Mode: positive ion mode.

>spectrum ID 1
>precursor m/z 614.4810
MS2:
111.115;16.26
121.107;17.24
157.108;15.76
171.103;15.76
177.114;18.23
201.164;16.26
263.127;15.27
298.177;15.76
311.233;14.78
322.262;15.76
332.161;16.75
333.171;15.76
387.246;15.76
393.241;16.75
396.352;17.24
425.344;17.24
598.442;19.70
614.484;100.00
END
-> Ion formula C31H68NO10+; adduct and structure open. This scan alone may not settle the call. Retention time: 6.6 min.

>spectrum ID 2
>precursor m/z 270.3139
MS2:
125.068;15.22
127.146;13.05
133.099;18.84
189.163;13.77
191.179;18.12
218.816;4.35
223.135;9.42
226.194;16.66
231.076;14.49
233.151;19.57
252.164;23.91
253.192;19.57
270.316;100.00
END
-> Best ion formula, uncertain: C18H40N+. This scan alone may not settle the call. Much of the strong signal is not assigned to this ion. Retention time: 6.6 min.

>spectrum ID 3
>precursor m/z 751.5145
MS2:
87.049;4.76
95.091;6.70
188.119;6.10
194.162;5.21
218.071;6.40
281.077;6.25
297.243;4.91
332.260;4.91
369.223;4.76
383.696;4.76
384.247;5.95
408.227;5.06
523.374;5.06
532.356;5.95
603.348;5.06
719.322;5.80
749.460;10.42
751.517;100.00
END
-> Best ion formula, uncertain: C37H76NaO13+. This ion alone may not settle the call. Retention time: 6.6 min.

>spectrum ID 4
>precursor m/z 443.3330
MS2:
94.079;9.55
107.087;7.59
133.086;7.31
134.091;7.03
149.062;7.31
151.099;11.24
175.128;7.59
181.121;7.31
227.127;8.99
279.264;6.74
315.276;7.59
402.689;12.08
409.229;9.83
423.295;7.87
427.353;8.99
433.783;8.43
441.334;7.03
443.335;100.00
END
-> Best ion formula, uncertain: C23H48NaO6+. This ion alone may not settle the call. Retention time: 6.6 min.

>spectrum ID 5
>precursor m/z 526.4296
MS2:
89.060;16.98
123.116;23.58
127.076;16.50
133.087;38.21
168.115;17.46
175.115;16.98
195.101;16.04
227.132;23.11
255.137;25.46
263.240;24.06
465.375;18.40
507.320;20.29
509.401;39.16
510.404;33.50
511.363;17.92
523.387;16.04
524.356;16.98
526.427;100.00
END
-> Best ion formula, uncertain: C27H60NO8+. This scan alone may not settle the call. Retention time: 6.7 min.

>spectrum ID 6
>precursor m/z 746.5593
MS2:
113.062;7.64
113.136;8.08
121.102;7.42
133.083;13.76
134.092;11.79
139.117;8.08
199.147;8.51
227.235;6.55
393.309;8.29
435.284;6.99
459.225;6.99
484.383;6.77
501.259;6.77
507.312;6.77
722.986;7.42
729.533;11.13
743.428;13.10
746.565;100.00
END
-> Best ion formula, uncertain: C37H80NO13+. This scan alone may not settle the call. Retention time: 6.7 min.

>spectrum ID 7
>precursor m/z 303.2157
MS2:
89.024;60.16 [C3H5O3+]
113.062;21.00
131.090;9.61
145.060;25.27
145.086;100.00 [C7H13O3+]
146.089;51.61
173.081;8.18 [C8H13O4+]
191.096;11.74
201.148;26.34 [C11H21O3+]
219.131;11.03
220.161;14.59
239.137;11.03
247.120;10.32
247.155;16.37 [C12H23O5+ loss of C4H8]
248.157;11.39
251.166;11.39 [C15H23O3+ loss of CH8O2]
269.187;11.39
285.280;10.32
END
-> Best ion formula, uncertain: C16H31O5+. Estimated probability 0.80. Retention time: 6.7 min.

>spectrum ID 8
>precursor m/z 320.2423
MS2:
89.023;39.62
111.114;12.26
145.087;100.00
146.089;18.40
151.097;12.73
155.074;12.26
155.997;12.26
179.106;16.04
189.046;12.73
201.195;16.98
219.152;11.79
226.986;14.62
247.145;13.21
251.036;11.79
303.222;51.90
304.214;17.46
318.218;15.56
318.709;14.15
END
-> Best ion formula, uncertain: C16H34NO5+. Much of the strong signal is not assigned to this ion. Retention time: 6.7 min.

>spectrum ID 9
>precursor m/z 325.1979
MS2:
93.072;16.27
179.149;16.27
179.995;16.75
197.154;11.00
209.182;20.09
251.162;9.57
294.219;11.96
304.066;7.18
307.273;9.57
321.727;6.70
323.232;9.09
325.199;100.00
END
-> Ion formula C16H30NaO5+; adduct and structure open. This ion alone may not settle the call. Retention time: 6.7 min.

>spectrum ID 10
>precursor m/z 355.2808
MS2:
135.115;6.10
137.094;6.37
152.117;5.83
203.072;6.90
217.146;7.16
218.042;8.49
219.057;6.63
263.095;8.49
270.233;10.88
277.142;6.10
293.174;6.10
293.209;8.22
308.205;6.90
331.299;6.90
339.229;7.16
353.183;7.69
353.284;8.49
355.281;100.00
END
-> Best ion formula, uncertain: C21H39O4+. This scan alone may not settle the call. Retention time: 6.8 min.

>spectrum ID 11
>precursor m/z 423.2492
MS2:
111.116;12.41 [C8H15+]
152.996;17.11 [C3H6O5P+]
163.972;11.41
163.989;14.10
169.119;10.06
180.988;100.00 [C4H6O6P+]
181.060;15.77
183.968;10.74
198.998;38.26 [C4H8O7P+]
211.111;10.06
237.053;26.17 [C8H14O6P+]
239.150;23.49
293.116;22.14 [C12H22O6P+]
293.161;10.74
311.122;15.77
349.179;20.47 [C16H30O6P+ loss of C4H10O]
380.341;11.74
421.350;22.49
END
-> Likely formula C20H39O7P ([M+H]+, ion C20H40O7P+). Estimated probability 0.75. Retention time: 6.8 min.
Ranked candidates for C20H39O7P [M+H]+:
- 0.38 dibutyl 2-dibutoxyphosphorylbutanedioate, CCCCOC(=O)CC(C(=O)OCCCC)P(=O)(OCCCC)OCCCC
- 0.05 4-[bis(2-ethylhexoxy)phosphoryloxy]-3-oxobutanoic acid, CCCCC(CC)COP(=O)(OCC(=O)CC(=O)O)OCC(CC)CCCC
- 0.05 (1,4-dioctoxy-1,4-dioxobutan-2-yl)phosphonic acid, CCCCCCCCOC(=O)CC(C(=O)OCCCCCCCC)P(=O)(O)O
- 0.03 2-dioctoxyphosphorylbutanedioic acid, CCCCCCCCOP(=O)(OCCCCCCCC)C(CC(=O)O)C(=O)O
- 0.49 other

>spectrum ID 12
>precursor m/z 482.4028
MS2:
89.062;13.09
90.061;11.07
131.069;11.07 [C6H11O3+]
133.087;44.29
135.138;13.09
178.114;15.44
193.126;10.06
211.134;18.46 [C12H19O3+]
255.240;12.76
261.177;10.40
271.265;21.47
283.174;26.86 [C12H27O7+]
445.319;10.74
463.427;10.74
465.381;100.00 [C25H53O7+ loss of NH3]
466.296;10.06
466.382;28.20
482.404;63.77 [C25H56NO7+ precursor]
END
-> Likely formula C25H52O7 ([M+NH4]+, ion C25H56NO7+). This scan alone may not settle the call. Estimated probability 0.83. Retention time: 6.8 min.
Ranked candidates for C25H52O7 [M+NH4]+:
- 0.27 CCCCCCCCCCCCCOCCOCCOCCOCCOCCOCCO
- 0.12 CC(C)CCCCCCCCCCOCCOCCOCCOCCOCCOCCO
- 0.61 other

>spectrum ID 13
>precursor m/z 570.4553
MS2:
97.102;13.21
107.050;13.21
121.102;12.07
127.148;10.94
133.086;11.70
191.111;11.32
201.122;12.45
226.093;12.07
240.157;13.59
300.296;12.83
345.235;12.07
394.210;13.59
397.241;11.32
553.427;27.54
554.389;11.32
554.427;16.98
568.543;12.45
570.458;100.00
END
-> Best ion formula, uncertain: C29H64NO9+. This scan alone may not settle the call. Retention time: 6.8 min.

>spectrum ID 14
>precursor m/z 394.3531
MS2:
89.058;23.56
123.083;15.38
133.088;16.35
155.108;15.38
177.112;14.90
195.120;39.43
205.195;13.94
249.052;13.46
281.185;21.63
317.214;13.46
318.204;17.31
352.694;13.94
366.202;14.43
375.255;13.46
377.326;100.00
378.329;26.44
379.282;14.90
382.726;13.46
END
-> Ion formula C21H48NO5+; adduct and structure open. This scan alone may not settle the call. Much of the strong signal is not assigned to this ion. Retention time: 6.8 min.

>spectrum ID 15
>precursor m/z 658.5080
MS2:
89.061;16.08 [C4H9O2+]
97.102;6.65 [C7H13+]
111.120;5.72
127.150;6.49
131.069;5.10 [C6H11O3+]
133.086;20.40 [C6H13O3+]
155.143;5.26 [C10H19O+]
177.113;23.18 [C8H17O4+]
227.128;5.56 [C12H19O4+]
265.199;5.26 [C13H29O5+]
319.246;5.56
327.305;5.10 [C24H39+]
329.239;5.10
453.329;5.56
459.280;6.18 [C20H43O11+]
656.400;6.03
656.455;7.73
658.512;100.00 [C33H72NO11+ precursor]
END
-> Best ion formula, uncertain: C33H72NO11+. Estimated probability 0.58. Retention time: 6.8 min.

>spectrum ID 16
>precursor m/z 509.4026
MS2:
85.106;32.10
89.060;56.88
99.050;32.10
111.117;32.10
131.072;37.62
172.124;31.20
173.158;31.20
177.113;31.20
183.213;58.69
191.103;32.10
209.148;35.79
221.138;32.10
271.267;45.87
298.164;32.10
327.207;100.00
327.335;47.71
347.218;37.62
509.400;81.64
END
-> Best ion formula, uncertain: C27H57O8+. This scan alone may not settle the call. Much of the strong signal is not assigned to this ion. Retention time: 6.9 min.

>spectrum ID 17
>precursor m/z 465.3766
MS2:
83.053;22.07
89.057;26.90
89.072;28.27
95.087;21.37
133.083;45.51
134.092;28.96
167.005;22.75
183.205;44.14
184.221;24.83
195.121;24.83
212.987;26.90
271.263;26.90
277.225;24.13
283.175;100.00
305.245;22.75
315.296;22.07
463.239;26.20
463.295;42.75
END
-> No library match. No confident formula. Low-mass fragments fit 95.087 C7H11+, 89.072 C3H9N2O+. Retention time: 6.9 min.

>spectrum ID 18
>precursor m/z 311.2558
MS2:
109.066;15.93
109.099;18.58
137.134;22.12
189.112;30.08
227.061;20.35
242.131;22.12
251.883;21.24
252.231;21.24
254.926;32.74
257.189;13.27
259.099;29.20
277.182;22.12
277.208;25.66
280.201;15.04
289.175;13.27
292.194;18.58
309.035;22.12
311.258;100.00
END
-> Best ion formula, uncertain: C19H35O3+. This scan alone may not settle the call. Much of the strong signal is not assigned to this ion. Retention time: 6.9 min.

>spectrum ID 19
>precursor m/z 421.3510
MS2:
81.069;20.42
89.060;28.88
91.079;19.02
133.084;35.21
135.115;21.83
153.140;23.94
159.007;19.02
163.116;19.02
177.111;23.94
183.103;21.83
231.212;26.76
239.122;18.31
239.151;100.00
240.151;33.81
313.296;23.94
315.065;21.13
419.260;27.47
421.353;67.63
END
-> Ion formula C23H49O6+; adduct and structure open. This scan alone may not settle the call. Retention time: 6.9 min.

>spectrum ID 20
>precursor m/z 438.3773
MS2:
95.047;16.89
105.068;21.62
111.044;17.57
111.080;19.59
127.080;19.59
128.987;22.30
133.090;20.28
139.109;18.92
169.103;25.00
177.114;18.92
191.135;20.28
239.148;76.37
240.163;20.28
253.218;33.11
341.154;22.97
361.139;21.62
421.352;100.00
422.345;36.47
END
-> Best ion formula, uncertain: C23H52NO6+. This ion alone may not settle the call. Retention time: 6.9 min.

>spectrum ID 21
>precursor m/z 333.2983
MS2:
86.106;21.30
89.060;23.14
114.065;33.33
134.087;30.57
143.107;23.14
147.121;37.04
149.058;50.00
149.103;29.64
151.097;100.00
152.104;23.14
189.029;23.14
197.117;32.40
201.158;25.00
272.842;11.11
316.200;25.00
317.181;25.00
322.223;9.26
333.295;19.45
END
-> Ion formula C19H41O4+; adduct and structure open. This scan alone may not settle the call. Much of the strong signal is not assigned to this ion. Retention time: 6.9 min.

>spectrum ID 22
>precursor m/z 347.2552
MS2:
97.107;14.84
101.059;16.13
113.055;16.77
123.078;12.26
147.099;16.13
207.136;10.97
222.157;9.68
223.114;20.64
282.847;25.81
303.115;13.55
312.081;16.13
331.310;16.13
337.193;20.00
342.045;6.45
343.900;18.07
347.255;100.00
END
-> Best ion formula, uncertain: C20H36NaO3+. This ion alone may not settle the call. Much of the strong signal is not assigned to this ion. Retention time: 7.1 min.

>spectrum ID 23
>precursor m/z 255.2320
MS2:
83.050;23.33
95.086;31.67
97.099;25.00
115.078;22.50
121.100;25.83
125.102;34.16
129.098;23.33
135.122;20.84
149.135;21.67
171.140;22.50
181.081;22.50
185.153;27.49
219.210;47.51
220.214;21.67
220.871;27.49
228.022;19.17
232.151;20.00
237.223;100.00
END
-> Ion formula C16H31O2+; adduct and structure open. Much of the strong signal is not assigned to this ion. Retention time: 7.1 min.

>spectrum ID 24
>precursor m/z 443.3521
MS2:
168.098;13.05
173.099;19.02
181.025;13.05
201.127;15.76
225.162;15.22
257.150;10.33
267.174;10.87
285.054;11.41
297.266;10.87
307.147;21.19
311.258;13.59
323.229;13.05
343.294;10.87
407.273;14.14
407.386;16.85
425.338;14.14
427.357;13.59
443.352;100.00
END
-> Best ion formula, uncertain: C29H47O3+. Retention time: 7.2 min.

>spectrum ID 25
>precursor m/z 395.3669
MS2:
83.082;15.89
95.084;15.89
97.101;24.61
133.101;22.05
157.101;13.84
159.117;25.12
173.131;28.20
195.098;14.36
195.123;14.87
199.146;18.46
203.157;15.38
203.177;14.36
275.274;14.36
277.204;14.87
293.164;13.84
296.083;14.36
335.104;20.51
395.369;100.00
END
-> Best ion formula, uncertain: C29H47+. This scan alone may not settle the call. Retention time: 7.2 min.

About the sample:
Mass spectrometer: maXis
Study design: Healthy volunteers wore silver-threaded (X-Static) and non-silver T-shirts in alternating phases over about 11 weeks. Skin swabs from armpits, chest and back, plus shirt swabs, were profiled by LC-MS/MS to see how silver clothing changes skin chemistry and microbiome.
Run type: blank
Method: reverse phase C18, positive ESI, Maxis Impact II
Study: Lululemon clothes study
Tags: clothes, beauty
MassIVE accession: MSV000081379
